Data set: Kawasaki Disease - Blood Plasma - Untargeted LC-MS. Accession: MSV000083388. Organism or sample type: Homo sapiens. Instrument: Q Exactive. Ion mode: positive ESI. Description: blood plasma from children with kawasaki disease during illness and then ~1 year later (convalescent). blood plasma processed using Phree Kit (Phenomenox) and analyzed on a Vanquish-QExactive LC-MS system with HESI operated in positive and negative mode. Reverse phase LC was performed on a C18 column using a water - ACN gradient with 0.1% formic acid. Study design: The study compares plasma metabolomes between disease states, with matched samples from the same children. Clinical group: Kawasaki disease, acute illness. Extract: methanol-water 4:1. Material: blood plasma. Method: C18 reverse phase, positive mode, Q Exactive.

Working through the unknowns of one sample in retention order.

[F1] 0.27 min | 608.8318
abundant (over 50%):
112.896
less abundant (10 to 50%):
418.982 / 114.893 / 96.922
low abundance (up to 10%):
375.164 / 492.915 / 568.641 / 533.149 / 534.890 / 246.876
Reads as inorganic or metal-containing ion. (p = 0.65)

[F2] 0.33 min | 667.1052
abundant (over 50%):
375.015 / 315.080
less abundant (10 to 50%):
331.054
Formula candidates: C33H24NaO14+ 0.30.

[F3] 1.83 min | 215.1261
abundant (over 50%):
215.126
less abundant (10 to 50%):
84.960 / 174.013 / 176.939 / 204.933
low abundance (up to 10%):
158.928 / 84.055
Reads as inorganic or metal-containing ion. (p = 0.80)

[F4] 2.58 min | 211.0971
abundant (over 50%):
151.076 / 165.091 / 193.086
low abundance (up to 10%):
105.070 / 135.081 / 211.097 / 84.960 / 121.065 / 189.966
[M+H]+ of C11H14O4; a weak lead is 3-(3,5-dimethoxyphenyl)propanoic acid, COc1cc(CCC(=O)O)cc(OC)c1 or something close to it. (p = 0.51).
Peak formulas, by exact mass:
- m/z 105.070 C8H9+ (loss of C3H6O4)
- m/z 151.076 C9H11O2+ (loss of C2H4O2)
- m/z 165.091 C10H13O2+ (loss of CH2O2)
- m/z 193.086 C11H13O3+ (loss of H2O)
- m/z 211.097 C11H15O4+ (precursor)
Ranked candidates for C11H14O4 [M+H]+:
- 3-(3,5-dimethoxyphenyl)propanoic acid, COc1cc(CCC(=O)O)cc(OC)c1: 38%
- not listed: 62%

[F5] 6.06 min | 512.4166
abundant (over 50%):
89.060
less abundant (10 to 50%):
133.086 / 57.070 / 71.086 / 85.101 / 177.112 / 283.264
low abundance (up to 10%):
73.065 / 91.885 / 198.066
[M+NH4]+ of C26H54O8; a weak lead is Dodecylheptaglycol, CCCCCCCCCCCCOCCOCCOCCOCCOCCOCCOCCO or something close to it. Class: Organooxygen compounds. (p = 0.51).
Peak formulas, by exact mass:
- m/z 57.070 C4H9+
- m/z 71.086 C5H11+
- m/z 73.065 C4H9O+
- m/z 85.101 C6H13+
- m/z 89.060 C4H9O2+
- m/z 133.086 C6H13O3+
- m/z 177.112 C8H17O4+
Ranked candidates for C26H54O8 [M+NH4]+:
- Dodecylheptaglycol, CCCCCCCCCCCCOCCOCCOCCOCCOCCOCCOCCO: 51%
- not listed: 49%

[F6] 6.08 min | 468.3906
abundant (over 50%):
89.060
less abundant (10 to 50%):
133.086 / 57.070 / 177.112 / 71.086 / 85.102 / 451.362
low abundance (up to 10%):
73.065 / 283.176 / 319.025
[M+NH4]+ of C24H50O7; a weak lead is Hexaethylene glycol monododecyl ether, CCCCCCCCCCCCOCCOCCOCCOCCOCCOCCO or something close to it. Class: Organooxygen compounds. (p = 0.55).
Peak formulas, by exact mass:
- m/z 57.070 C4H9+
- m/z 71.086 C5H11+
- m/z 73.065 C4H9O+
- m/z 85.102 C6H13+
- m/z 283.176 C12H27O7+ (loss of C12H27N)
- m/z 451.362 C24H51O7+ (loss of NH3)
Ranked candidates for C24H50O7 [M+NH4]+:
- Hexaethylene glycol monododecyl ether, CCCCCCCCCCCCOCCOCCOCCOCCOCCOCCO: 55%
- not listed: 45%

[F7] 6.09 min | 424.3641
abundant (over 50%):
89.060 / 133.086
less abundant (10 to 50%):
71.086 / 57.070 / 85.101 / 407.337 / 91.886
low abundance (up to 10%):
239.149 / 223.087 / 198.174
[M+NH4]+ of C22H46O6; a weak lead is Laureth-5, CCCCCCCCCCCCOCCOCCOCCOCCOCCO or something close to it. (p = 0.67).
Peak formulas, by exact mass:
- m/z 57.070 C4H9+
- m/z 71.086 C5H11+
- m/z 85.101 C6H13+
- m/z 239.149 C10H23O6+ (loss of C12H27N)
- m/z 407.337 C22H47O6+ (loss of NH3)
Ranked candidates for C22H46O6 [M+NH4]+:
- Laureth-5, CCCCCCCCCCCCOCCOCCOCCOCCOCCO: 67%
- CCCCCC(C)CCCCCOCCOCCOCCOCCOCCO: 7%
- CCCCCCCCC(C)CCOCCOCCOCCOCCOCCO: 6%
- CCCCCCC(C)CCCCOCCOCCOCCOCCOCCO: 3%
- not listed: 17%

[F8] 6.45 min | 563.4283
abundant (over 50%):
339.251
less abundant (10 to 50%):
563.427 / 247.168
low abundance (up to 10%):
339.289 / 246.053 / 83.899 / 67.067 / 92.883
Ion formula probably C32H60NaO6+. (p = 0.69).
Peak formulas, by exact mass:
- m/z 247.168 C14H24NaO2+
- m/z 339.251 C18H36NaO4+
- m/z 563.427 C32H60NaO6+ (precursor)
